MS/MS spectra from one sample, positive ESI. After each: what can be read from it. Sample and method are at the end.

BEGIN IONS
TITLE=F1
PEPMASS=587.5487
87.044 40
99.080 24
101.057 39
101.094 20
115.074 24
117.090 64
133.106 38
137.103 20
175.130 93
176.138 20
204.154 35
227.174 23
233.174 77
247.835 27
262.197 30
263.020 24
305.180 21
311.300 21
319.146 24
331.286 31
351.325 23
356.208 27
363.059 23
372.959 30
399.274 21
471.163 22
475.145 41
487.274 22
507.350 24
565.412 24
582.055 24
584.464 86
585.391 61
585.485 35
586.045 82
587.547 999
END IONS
Best ion formula, uncertain: C36H72N2NaO2+. Another ion of the same compound would help confirm this. Elutes at 9.1 min.

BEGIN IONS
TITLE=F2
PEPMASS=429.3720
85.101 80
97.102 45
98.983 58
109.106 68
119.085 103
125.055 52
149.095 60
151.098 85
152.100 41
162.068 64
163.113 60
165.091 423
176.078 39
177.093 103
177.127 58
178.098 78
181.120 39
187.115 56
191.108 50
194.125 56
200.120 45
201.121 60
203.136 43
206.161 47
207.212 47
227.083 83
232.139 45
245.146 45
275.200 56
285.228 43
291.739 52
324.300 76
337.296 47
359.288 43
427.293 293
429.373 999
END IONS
Best ion formula, uncertain: C29H49O2+. Elutes at 9.1 min.

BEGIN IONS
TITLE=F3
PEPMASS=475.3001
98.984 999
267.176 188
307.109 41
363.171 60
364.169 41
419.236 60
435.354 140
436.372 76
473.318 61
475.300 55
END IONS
Best ion formula, uncertain: C28H44O4P+. This scan alone may not settle the call. Elutes at 9.0 min.
Ranked candidates for C28H43O4P [M+H]+: CC(C)(C)CC(C)(C)c1ccc(OP(=O)(O)Oc2ccc(C(C)(C)CC(C)(C)C)cc2)cc1, p=0.11 | bis(2,4-ditert-butylphenyl) hydrogen phosphate, CC(C)(C)c1ccc(OP(=O)(O)Oc2ccc(C(C)(C)C)cc2C(C)(C)C)c(C(C)(C)C)c1, p=0.04 | something else, p=0.85
Annotated peaks: 475.300 precursor | 419.236 C24H36O4P+ loss of C4H8 | 363.171 C20H28O4P+ | 307.109 C16H20O4P+ | 98.984 H4O4P+

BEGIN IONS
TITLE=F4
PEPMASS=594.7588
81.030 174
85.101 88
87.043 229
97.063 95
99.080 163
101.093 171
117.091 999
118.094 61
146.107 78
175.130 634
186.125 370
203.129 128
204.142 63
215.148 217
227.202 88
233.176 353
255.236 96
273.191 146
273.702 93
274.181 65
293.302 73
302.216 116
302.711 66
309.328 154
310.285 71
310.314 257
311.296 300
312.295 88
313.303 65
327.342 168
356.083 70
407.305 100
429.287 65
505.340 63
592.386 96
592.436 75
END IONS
By mass alone: 117.091 C6H13O2+, 87.043 C4H7O2+, 85.101 C6H13+. Elutes at 9.1 min.

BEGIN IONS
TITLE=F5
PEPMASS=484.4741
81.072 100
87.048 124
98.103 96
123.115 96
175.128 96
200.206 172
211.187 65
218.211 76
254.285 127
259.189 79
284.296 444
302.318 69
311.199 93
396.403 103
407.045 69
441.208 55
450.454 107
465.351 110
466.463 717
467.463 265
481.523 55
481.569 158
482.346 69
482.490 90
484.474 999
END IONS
Probably Cer 30:0;O2, C30H61NO3, as [M+H]+. Elutes at 9.0 min.

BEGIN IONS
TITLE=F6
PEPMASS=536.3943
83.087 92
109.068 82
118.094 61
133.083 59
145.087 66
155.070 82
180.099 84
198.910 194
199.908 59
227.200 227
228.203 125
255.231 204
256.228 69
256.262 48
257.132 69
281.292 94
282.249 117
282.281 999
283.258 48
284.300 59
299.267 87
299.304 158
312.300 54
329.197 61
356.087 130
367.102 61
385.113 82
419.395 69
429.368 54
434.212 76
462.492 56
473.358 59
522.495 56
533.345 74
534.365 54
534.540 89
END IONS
Best ion formula, uncertain: C31H54NO6+. Elutes at 9.1 min.

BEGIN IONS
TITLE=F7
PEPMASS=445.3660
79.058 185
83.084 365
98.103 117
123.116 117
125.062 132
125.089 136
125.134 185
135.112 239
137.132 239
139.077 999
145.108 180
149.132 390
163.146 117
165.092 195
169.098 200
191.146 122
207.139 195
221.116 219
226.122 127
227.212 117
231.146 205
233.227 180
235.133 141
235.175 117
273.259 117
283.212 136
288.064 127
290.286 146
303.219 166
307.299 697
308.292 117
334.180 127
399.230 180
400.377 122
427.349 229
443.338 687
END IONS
By mass alone: 149.132 C11H17+, 145.108 C5H13N4O+, 137.132 C10H17+, 135.112 C5H15N2O2+, 123.116 C9H15+. Elutes at 9.0 min.

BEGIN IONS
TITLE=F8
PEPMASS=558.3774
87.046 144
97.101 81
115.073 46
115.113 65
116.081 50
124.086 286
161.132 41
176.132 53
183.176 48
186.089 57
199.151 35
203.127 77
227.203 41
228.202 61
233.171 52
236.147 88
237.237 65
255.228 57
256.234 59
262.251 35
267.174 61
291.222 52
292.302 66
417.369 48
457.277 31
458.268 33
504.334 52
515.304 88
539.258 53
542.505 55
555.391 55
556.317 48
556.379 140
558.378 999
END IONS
By mass alone: 161.132 C12H17+, 124.086 C6H10N3+, 97.101 C7H13+. Elutes at 9.1 min.

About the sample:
Species: Homo sapiens
Instrument: maXis
Study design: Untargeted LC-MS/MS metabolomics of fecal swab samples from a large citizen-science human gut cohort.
Clinical group: unhealthy (not otherwise specified)
Extract: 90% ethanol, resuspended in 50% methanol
Material: feces
Study: AmericanGut3K dataset
